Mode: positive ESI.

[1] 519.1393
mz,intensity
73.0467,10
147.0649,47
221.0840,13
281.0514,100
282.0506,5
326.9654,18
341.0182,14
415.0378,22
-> Likely siloxane background ion. It comes off at 5.3 min.

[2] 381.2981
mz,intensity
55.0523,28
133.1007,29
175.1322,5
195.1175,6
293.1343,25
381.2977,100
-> Composition C21H42NaO4+; not identified further. This ion alone may not settle the call. It comes off at 5.3 min.

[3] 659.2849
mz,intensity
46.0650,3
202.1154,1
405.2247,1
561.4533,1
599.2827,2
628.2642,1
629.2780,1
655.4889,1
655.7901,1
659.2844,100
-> Tentative composition C37H40N4NaO6+. A better scan would help confirm this. It comes off at 5.9 min.
Ranked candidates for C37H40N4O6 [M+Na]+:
- C=CC1=C(C)C2=CC3=NC(=C(CC(=O)OC)C4=NC(=CC5=NC(=CC1=N2)C(C)=C5CC)C(C)=C4C(=O)OC)C(CCC(=O)OC)C3C (0.12)
- C=Cc1c2[nH]c(c1C)C=C1NC(=C3c4[nH]c(c(C)c4C(=O)C3C(=O)OC)C=c3[nH]c(c(C=O)c3CC)=C2)C(CCC(=O)OCC)C1C (0.12)
- none of these (0.76)

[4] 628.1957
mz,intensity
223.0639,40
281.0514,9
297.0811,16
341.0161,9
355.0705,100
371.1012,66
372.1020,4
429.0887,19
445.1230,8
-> Likely siloxane background ion. It comes off at 6.0 min.

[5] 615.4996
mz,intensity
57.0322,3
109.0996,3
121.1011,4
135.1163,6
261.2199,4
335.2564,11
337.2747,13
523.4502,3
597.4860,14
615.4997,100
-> Neutral losses: H2O to 597.4860. Main product ions: 597.4860 C39H65O4+, 337.2747 C21H37O3+, 335.2564 C21H35O3+, 261.2199 C18H29O+, 135.1163 C10H15+, 121.1011 C9H13+. Likely formula C39H66O5 ([M+H]+, ion C39H67O5+). Likely class: Glycerolipids. It comes off at 6.1 min.

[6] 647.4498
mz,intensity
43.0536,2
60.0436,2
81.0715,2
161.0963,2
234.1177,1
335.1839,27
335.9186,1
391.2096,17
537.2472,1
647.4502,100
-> Fragment formulas: 391.2096 C20H32NaO6+, 161.0963 C11H13O+, 43.0536 C3H7+. Likely formula C36H64O8 ([M+Na]+, ion C36H64NaO8+). It comes off at 6.1 min.

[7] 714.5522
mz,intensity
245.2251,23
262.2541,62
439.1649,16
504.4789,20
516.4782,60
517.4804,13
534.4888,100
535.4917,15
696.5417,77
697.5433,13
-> Neutral losses: H2O to 696.5417, C6H12O6 to 534.4888. Assigned ions: 696.5417 C40H74NO8+, 534.4888 C34H64NO3+, 516.4782 C34H62NO2+, 245.2251 C18H29+. Tentatively the lipid HexCer 34:2;O3 (C40H75NO9, [M+H]+). It comes off at 6.2 min.

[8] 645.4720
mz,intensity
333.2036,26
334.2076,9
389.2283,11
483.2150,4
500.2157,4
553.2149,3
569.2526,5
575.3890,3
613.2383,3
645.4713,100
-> Fragments: 575.3890 C34H55O7+, 389.2283 C23H33O5+, 333.2036 C20H29O4+. Tentative composition C39H65O7+. It comes off at 6.2 min.

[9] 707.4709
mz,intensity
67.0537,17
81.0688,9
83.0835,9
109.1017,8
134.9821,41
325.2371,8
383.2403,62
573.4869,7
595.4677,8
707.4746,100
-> By mass alone: 109.1017 C8H13+, 67.0537 C5H7+. It comes off at 6.2 min.

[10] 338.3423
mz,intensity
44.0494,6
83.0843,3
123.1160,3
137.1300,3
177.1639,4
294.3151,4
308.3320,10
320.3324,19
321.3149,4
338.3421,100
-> Neutral losses: NH3 to 321.3149, H2O to 320.3324, CH2O to 308.3320. Peaks explained: 321.3149 C22H41O+, 308.3320 C21H42N+, 177.1639 C13H21+, 44.0494 C2H6N+. Likely formula C22H43NO ([M+H]+, ion C22H44NO+). It comes off at 6.3 min.

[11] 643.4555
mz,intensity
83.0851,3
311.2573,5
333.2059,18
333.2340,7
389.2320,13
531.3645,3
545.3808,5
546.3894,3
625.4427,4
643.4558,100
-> Neutral losses: H2O to 625.4427. By mass alone: 83.0851 C6H11+. It comes off at 6.3 min.

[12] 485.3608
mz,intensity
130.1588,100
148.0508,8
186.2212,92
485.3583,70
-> Tentative composition C29H50NaO4+. This ion alone may not settle the call. Much of the strong signal is not assigned to this ion. It comes off at 6.3 min.

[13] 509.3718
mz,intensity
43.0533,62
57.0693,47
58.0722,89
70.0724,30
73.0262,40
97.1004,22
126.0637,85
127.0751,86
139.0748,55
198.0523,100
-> Likely formula C30H50N2O3 ([M+Na]+, ion C30H50N2NaO3+). This ion alone may not settle the call. It comes off at 6.3 min.

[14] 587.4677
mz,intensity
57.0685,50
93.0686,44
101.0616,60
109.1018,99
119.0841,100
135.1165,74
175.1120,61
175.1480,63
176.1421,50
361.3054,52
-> Main product ions: 135.1165 C10H15+, 119.0841 C9H11+, 109.1018 C8H13+. Tentative composition C37H63O5+. It comes off at 6.4 min.

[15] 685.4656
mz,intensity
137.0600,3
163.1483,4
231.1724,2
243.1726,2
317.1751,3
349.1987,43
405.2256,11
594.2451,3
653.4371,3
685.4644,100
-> By mass alone: 163.1483 C12H19+. Formula candidates: C41H65O8+ 0.34. It comes off at 6.4 min.

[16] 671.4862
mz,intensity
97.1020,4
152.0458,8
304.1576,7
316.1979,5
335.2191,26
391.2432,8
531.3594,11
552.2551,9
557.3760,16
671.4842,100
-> Tentative composition C39H68NaO7+. A better scan would help confirm this. It comes off at 6.4 min.
Ranked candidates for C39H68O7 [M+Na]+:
- Uvaricin, CCCCCCCCCCC(OC(C)=O)C1CCC(C2CCC(C(O)CCCCCCCCCCCCC3=CC(C)OC3=O)O2)O1 (0.16)
- CCCCCCCCCCCCC(OC(C)=O)C1CCC(C(CCCCCCCCCCCCC2=CC(C)OC2=O)OC(C)=O)O1 (0.03)
- CCCCCCCCCCC(OC(C)=O)C1CCC(C2CCC(C(O)CCCCCCCCCCCCC3C=C(C)OC3=O)O2)O1 (0.03)
- none of these (0.78)

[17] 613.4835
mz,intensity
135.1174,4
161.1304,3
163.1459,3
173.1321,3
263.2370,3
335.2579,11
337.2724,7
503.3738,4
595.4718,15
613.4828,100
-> Neutral losses: H2O to 595.4718. Fragment formulas: 595.4718 C39H63O4+, 503.3738 C31H51O5+, 337.2724 C21H37O3+, 335.2579 C21H35O3+. Tentative composition C39H65O5+. It comes off at 6.4 min.

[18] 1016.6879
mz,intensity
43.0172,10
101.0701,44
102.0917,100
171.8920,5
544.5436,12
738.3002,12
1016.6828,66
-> By mass alone: 102.0917 C5H12NO+, 101.0701 C4H9N2O+, 43.0172 C2H3O+. It comes off at 6.5 min.

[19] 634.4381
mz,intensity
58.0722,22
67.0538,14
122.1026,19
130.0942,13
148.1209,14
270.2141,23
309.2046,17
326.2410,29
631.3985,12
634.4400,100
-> By mass alone: 67.0538 C5H7+. It comes off at 6.5 min.

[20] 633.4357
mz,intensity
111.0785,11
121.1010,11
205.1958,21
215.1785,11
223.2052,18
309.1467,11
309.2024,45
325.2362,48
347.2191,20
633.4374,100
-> By mass alone: 121.1010 C9H13+. It comes off at 6.5 min.

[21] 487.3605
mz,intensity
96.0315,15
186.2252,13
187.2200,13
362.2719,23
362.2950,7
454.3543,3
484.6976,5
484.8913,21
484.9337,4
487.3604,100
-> Tentative composition C25H52NaO7+. A better scan would help confirm this. It comes off at 6.6 min.

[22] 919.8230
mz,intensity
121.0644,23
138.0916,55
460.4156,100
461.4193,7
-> Fragment formulas: 460.4156 C30H54NO2+, 138.0916 C8H12NO+, 121.0644 C8H9O+. Tentative composition C60H107N2O4+. It comes off at 6.7 min.

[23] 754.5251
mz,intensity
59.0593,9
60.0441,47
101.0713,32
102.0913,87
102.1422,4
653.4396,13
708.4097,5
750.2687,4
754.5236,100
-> By mass alone: 101.0713 C4H9N2O+, 60.0441 C2H6NO+, 59.0593 C2H7N2+. It comes off at 6.7 min.

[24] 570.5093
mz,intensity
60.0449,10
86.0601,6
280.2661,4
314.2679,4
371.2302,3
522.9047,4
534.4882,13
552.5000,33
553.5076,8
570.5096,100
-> Neutral losses: H2O to 552.5000, 2 H2O to 534.4882. Assigned ions: 552.5000 C34H66NO4+, 534.4882 C34H64NO3+. Tentatively the lipid Cer 34:1;O4 (C34H67NO5, [M+H]+). It comes off at 6.7 min.

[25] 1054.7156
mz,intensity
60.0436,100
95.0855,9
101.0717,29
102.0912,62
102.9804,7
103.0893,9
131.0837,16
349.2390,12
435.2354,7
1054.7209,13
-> By mass alone: 101.0717 C4H9N2O+, 95.0855 C7H11+, 60.0436 C2H6NO+. It comes off at 6.8 min.

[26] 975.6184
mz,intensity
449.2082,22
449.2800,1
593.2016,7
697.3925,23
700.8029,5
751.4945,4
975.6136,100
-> [M+NH4]+ of C53H83NO14; probably 001, RAD, COC1CC2CCC(C)C(O)(O2)C(=O)C(=O)N2CCCCC2C(=O)OC(C(C)CC2CCC(OCCO)C(OC)C2)CC(=O)C(C)C=C(C)C(O)C(OC)C(=O)C(C)CC(C)C=CC=CC=C1C or a near isomer. A better scan would help confirm this. It comes off at 6.8 min.
Ranked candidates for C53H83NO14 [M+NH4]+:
- 001, RAD, COC1CC2CCC(C)C(O)(O2)C(=O)C(=O)N2CCCCC2C(=O)OC(C(C)CC2CCC(OCCO)C(OC)C2)CC(=O)C(C)C=C(C)C(O)C(OC)C(=O)C(C)CC(C)C=CC=CC=C1C (0.31)
- none of these (0.69)

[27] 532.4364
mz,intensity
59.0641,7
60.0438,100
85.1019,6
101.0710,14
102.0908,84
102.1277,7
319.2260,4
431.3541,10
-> Formula candidates: C33H58NO4+ 0.75. Under C33H58NO4+: main product ions: 102.1277 C6H16N+, 102.0908 C5H12NO+, 85.1019 C6H13+, 60.0438 C2H6NO+. It comes off at 7.0 min.

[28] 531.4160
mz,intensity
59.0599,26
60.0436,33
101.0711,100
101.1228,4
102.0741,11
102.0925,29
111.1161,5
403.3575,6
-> Formula candidates: C32H55N2O4+ 0.53. Under C32H55N2O4+: peaks explained: 403.3575 C27H47O2+, 101.0711 C4H9N2O+, 60.0436 C2H6NO+, 59.0599 C2H7N2+. It comes off at 7.0 min.

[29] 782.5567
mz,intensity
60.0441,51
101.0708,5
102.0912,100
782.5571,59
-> By mass alone: 101.0708 C4H9N2O+, 60.0441 C2H6NO+. It comes off at 7.1 min.

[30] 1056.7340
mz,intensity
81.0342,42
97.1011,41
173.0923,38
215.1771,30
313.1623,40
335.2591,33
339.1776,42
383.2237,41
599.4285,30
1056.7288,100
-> By mass alone: 97.1011 C7H13+, 81.0342 C5H5O+. It comes off at 7.2 min.

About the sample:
Sample origin: Thapsia garganica
Preparation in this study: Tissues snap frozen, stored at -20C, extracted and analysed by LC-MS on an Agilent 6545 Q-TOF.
Data set: Thapsia Chemical Defense
